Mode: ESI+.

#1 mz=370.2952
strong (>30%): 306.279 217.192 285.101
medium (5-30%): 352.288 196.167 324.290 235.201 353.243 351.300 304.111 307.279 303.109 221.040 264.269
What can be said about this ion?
Ion formula C21H40NO4+; adduct and structure open. Some main peaks are unassigned, so the spectrum may be mixed. Retention time: 413 s.

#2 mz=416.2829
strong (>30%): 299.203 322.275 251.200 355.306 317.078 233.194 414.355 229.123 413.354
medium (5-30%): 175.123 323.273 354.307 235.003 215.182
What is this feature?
Best ion formula, uncertain: C22H42NO4S+. Another ion of the same compound would help confirm this. Retention time: 420 s.

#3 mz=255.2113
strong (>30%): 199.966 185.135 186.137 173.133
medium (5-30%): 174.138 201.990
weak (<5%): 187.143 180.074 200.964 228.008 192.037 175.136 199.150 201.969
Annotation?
Best ion formula, uncertain: C19H27+. Possibly formed in the source. Some main peaks are unassigned, so the spectrum may be mixed. Retention time: 434 s.

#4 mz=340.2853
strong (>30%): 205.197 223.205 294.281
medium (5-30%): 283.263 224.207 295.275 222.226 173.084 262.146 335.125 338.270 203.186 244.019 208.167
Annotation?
Best ion formula, uncertain: C20H38NO3+. Some main peaks are unassigned, so the spectrum may be mixed. Retention time: 441 s.

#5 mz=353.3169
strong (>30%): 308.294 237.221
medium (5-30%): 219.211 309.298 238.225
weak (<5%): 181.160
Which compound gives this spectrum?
Ranked ion formulas (unconfirmed): C21H41N2O2+ 0.75. Top candidate: [M+H]+ of C21H40N2O2. Retention time: 442 s.

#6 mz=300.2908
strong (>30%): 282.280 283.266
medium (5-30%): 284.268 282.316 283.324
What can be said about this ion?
Ion formula C18H38NO2+; adduct and structure open. This scan alone may not settle the call. Retention time: 450 s.

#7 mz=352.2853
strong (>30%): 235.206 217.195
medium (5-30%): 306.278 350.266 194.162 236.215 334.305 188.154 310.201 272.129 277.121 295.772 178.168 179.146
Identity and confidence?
Best ion formula, uncertain: C21H38NO3+. (p = 0.87). Retention time: 455 s.
Possible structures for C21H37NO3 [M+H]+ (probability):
  CCCCNC(=O)OCC12COC(CCCC)C(C(C)=CC1C)C2C 0.19
  other 0.81

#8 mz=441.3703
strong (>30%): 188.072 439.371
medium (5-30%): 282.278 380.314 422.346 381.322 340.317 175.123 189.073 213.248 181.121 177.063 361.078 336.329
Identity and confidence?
Best ion formula, uncertain: C30H49O2+. This scan alone may not settle the call. Some main peaks are unassigned, so the spectrum may be mixed. Retention time: 466 s.

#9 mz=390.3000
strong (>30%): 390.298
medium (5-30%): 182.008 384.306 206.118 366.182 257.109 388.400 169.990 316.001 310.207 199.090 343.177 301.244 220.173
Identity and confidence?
Best ion formula, uncertain: C24H40NO3+. Retention time: 478 s.

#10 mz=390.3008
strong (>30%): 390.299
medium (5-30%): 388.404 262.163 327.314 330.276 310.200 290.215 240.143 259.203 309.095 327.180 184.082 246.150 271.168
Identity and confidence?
Best ion formula, uncertain: C24H40NO3+. This scan alone may not settle the call. Retention time: 481 s.

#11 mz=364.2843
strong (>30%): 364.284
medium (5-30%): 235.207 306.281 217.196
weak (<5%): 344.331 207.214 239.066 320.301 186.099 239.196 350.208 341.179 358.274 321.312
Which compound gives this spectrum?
Best ion formula, uncertain: C22H38NO3+. This scan alone may not settle the call. Retention time: 496 s.

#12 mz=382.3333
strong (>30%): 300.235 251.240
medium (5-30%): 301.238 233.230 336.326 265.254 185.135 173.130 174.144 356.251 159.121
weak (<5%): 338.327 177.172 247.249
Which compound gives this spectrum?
Ion formula C23H44NO3+; adduct and structure open. This scan alone may not settle the call. Retention time: 497 s.

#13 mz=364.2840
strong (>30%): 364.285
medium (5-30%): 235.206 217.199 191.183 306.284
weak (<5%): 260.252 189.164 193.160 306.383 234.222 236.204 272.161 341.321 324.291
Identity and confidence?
Best ion formula, uncertain: C22H38NO3+. Retention time: 497 s.

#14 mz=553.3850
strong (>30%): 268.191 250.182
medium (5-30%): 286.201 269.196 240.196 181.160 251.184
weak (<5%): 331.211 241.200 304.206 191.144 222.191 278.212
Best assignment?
Best ion formula, uncertain: C30H53N2O7+. (p = 0.69). Retention time: 508 s.

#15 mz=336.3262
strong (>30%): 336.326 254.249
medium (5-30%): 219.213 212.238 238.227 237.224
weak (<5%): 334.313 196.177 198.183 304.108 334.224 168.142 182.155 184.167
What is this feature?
Ion formula C22H42NO+; adduct and structure open. This scan alone may not settle the call. (p = 0.91). Retention time: 520 s.

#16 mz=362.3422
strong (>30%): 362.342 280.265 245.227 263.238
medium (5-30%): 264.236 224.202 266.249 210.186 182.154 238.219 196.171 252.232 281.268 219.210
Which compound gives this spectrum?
Ion formula C24H44NO+; adduct and structure open. (p = 0.99). Retention time: 529 s.

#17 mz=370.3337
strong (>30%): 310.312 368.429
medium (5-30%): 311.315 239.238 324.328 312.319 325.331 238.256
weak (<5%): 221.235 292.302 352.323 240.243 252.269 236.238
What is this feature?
Losses from the precursor: CH2O2 to 324.328, C2H4O2 to 310.312. Retention time: 530 s.

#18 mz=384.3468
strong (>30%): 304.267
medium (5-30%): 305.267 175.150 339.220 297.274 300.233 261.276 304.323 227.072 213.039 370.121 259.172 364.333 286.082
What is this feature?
Best ion formula, uncertain: C23H46NO3+. Some main peaks are unassigned, so the spectrum may be mixed. Retention time: 541 s.

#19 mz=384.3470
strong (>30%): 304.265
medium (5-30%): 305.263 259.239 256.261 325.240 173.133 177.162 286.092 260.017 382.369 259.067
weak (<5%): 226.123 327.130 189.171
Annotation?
Best ion formula, uncertain: C23H46NO3+. Retention time: 542 s.

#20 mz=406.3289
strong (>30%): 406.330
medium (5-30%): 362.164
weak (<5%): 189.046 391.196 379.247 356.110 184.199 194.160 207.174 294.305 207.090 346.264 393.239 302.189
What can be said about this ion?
Ion formula C23H45NNaO3+; adduct and structure open. Another ion of the same compound would help confirm this. Retention time: 543 s.

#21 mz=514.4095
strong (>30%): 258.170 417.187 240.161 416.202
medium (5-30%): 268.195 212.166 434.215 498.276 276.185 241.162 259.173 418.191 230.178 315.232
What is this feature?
Best ion formula, uncertain: C29H56NO6+. Some main peaks are unassigned, so the spectrum may be mixed. Retention time: 556 s.

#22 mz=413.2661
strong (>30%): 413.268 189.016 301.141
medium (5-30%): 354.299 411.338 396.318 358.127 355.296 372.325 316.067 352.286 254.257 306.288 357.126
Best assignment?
Tentatively Diisooctyl phthalate, CC(C)CCCCCOC(=O)c1ccccc1C(=O)OCCCCCC(C)C or a related isomer (C24H38O4, [M+Na]+). Retention time: 559 s.

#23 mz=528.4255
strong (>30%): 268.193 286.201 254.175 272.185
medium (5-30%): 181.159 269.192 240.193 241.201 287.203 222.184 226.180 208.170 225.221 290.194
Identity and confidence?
Best ion formula, uncertain: C30H58NO6+. (p = 0.57). Retention time: 569 s.

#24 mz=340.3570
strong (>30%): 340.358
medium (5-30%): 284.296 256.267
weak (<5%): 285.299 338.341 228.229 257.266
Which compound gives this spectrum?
Ion formula C22H46NO+; adduct and structure open. This scan alone may not settle the call. (p = 0.90). Retention time: 579 s.

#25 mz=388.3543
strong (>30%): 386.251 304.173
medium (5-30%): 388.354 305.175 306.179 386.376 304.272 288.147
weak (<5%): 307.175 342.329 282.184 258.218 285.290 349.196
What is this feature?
Ion formula C24H47NNaO+; adduct and structure open. Another ion of the same compound would help confirm this. Some main peaks are unassigned, so the spectrum may be mixed. Retention time: 581 s.

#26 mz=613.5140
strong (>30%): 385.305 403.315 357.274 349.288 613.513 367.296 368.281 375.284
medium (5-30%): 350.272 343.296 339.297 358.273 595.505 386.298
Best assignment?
Losses from the precursor: H2O to 595.505. Retention time: 587 s.

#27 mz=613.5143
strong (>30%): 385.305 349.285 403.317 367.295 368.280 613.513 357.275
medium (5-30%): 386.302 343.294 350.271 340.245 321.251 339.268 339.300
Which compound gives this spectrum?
Ranked ion formulas (unconfirmed): C35H69N2O6+ 0.61. Retention time: 587 s.

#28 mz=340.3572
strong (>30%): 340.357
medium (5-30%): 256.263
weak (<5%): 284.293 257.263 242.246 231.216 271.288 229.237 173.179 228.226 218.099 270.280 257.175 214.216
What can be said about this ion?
Ion formula C22H46NO+; adduct and structure open. This scan alone may not settle the call. (p = 0.92). Retention time: 588 s.
Possible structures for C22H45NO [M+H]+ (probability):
  N-hexylhexadecanamide, CCCCCCCCCCCCCCCC(=O)NCCCCCC 0.21
  other 0.79

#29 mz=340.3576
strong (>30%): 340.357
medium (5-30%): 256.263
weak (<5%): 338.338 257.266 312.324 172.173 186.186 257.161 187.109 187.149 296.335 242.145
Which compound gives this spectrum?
Ion formula C22H46NO+; adduct and structure open. This scan alone may not settle the call. (p = 0.90). Retention time: 589 s.
Possible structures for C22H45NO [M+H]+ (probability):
  N-hexylhexadecanamide, CCCCCCCCCCCCCCCC(=O)NCCCCCC 0.10
  other 0.90

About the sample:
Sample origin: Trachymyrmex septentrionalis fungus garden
MS platform: maXis
Material: fungus garden
Extract: dichloromethane/methanol
Method: C18 reversed phase, ESI, maXis Q-TOF
Title: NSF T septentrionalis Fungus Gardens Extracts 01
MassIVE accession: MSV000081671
